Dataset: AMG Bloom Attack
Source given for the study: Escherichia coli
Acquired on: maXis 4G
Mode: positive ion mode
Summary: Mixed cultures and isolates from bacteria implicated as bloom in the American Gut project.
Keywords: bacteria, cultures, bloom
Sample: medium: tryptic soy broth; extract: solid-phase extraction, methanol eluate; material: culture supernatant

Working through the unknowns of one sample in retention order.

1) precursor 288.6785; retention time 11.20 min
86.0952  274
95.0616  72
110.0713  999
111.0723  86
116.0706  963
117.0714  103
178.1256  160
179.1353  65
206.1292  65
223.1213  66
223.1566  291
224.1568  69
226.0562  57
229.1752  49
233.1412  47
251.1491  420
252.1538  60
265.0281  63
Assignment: Low-mass fragments fit 86.0952 C5H12N+.

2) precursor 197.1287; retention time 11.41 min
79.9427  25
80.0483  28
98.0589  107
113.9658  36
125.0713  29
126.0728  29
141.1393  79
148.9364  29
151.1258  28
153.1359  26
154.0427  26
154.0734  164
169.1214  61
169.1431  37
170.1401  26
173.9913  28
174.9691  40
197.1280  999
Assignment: C10H17N2O2+; most likely C10H16N2O2 as [M+H]+. No structure assigned.

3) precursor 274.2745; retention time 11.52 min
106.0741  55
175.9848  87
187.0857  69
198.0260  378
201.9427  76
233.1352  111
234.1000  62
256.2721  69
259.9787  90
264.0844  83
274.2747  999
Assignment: Ion formula probably C16H36NO2+.

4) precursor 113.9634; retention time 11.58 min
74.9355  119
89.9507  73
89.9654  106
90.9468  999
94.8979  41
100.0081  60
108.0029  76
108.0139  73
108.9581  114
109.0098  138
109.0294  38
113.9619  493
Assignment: Likely iron adduct ion: FeC2H4NO+. A better scan would help confirm this. Confidence 0.92.

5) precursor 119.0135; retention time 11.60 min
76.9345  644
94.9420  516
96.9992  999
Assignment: Likely inorganic or metal-containing ion. Confidence 0.80.

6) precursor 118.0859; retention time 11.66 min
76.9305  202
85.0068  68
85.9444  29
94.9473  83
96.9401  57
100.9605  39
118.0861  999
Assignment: Ion formula probably C5H12NO2+.

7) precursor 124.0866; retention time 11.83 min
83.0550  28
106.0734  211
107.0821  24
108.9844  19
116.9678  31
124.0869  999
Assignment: Ion formula probably C6H10N3+.

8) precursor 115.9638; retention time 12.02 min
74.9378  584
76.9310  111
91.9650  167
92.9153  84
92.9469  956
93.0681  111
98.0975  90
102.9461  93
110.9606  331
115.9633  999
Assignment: Likely inorganic or metal-containing ion. Confidence 0.80.

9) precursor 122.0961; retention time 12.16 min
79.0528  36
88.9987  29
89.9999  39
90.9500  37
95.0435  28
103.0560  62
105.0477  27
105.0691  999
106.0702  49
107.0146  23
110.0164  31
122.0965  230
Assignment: Composition C8H12N+; not identified further. A better scan would help confirm this. Confidence 0.98.
Peaks:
- 105.0691 = C8H9+ (loss of NH3)
- 122.0965 = C8H12N+ (precursor)

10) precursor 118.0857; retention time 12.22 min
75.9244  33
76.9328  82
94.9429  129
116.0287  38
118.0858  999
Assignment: Composition C5H12NO2+; not identified further. A better scan would help confirm this.

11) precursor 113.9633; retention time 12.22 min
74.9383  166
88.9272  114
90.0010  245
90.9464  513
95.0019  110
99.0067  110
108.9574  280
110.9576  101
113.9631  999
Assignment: Likely iron adduct ion: FeC2H4NO+. A better scan would help confirm this. Confidence 0.95.

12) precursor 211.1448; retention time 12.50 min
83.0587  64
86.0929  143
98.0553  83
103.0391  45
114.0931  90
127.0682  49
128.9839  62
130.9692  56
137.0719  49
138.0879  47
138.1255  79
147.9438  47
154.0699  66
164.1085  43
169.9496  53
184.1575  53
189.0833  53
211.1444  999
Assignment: Ion formula probably C11H19N2O2+.

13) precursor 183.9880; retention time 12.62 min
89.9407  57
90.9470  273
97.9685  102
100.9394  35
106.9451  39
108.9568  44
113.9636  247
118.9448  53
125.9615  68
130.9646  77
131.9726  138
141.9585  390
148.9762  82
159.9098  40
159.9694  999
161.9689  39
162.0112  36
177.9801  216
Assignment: Likely inorganic or metal-containing ion. Confidence 0.80.

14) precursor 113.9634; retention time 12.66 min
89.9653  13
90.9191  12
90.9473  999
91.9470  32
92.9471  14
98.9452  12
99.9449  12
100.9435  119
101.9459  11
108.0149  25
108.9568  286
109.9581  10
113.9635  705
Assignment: Likely inorganic or metal-containing ion. Confidence 0.80.

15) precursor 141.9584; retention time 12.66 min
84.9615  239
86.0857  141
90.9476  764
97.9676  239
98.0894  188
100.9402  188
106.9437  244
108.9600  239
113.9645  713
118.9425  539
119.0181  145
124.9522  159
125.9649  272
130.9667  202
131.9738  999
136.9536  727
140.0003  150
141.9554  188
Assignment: Likely inorganic or metal-containing ion. A better scan would help confirm this. Confidence 0.78.

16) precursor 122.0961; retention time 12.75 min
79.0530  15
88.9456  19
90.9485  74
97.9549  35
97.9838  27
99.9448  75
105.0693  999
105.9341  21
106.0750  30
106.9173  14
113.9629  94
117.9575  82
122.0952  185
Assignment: Composition C8H12N+; not identified further. A better scan would help confirm this. Confidence 0.98.
Peaks:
- 105.0693 = C8H9+ (loss of NH3)
- 122.0952 = C8H12N+ (precursor)

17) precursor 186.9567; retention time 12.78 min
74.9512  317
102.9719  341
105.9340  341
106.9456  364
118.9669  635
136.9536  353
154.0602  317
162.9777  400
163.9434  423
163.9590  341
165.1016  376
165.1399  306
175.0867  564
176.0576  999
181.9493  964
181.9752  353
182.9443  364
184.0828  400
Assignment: Likely inorganic or metal-containing ion. A better scan would help confirm this. Confidence 0.77.

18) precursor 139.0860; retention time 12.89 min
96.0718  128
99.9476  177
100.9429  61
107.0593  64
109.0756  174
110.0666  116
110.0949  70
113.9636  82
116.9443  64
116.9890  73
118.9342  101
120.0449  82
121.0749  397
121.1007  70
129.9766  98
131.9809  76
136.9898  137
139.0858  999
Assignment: Ion formula probably C7H11N2O+. A better scan would help confirm this.

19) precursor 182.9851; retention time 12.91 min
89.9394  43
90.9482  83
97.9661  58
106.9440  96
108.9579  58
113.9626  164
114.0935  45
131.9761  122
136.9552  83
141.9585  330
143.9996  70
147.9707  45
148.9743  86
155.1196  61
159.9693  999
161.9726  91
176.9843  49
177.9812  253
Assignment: Likely inorganic or metal-containing ion. Confidence 0.80.

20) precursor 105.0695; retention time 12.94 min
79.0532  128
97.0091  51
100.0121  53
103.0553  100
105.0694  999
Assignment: Composition C8H9+; not identified further.

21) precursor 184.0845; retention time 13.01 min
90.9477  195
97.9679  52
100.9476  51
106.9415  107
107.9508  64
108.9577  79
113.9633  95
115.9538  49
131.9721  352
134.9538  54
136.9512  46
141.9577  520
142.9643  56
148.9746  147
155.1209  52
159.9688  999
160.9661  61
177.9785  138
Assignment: Likely inorganic or metal-containing ion. Confidence 0.80.
